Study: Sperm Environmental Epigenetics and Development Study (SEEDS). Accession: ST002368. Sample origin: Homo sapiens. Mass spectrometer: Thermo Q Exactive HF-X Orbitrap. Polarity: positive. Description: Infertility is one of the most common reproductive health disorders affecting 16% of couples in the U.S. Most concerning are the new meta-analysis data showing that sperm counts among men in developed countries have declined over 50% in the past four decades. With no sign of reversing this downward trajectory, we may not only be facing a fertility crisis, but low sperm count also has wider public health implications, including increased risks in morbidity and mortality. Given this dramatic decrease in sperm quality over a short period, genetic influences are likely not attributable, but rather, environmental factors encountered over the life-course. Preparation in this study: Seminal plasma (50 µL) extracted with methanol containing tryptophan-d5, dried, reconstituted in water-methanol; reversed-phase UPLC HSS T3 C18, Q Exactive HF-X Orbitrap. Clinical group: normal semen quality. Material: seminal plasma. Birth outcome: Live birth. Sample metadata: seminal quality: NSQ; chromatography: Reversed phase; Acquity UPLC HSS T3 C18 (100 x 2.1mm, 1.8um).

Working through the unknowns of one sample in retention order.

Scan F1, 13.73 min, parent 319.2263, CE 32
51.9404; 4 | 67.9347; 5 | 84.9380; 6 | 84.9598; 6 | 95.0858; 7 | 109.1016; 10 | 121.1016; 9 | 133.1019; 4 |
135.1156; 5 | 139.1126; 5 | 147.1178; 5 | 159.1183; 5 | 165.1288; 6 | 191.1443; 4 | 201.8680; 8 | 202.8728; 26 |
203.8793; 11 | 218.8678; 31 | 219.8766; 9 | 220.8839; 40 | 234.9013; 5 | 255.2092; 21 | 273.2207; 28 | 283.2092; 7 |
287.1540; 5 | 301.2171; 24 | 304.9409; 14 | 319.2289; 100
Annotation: Losses from the precursor: H2O to 301.2171, CH2O2 to 273.2207. Fragments: 301.2171 C20H29O2+, 273.2207 C19H29O+, 147.1178 C11H15+, 121.1016 C9H13+, 109.1016 C8H13+, 95.0858 C7H11+. Ion C20H31O3+, likely [M+H]+ of C20H30O3; structure open. The spectrum may be mixed.

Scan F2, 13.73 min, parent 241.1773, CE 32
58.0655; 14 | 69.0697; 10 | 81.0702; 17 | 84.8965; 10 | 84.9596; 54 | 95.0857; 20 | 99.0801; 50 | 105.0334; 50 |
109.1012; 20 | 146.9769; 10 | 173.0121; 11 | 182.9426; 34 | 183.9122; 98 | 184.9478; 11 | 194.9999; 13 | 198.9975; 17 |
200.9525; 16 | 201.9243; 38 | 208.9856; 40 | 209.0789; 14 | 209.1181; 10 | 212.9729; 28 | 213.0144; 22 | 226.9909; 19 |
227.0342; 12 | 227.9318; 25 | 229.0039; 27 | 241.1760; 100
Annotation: No confident match or formula. The spectrum may be mixed.

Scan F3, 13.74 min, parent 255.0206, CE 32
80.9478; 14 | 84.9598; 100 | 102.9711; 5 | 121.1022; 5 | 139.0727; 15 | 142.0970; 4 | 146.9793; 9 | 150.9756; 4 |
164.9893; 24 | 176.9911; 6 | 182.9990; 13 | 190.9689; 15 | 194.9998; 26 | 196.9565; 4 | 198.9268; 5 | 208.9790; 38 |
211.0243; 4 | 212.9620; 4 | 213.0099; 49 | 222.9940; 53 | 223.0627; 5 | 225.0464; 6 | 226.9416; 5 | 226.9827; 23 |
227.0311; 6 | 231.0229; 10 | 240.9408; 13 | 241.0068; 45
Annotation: Probably not a sample metabolite as such: calcium adduct ion, CaC6H15O6S+.
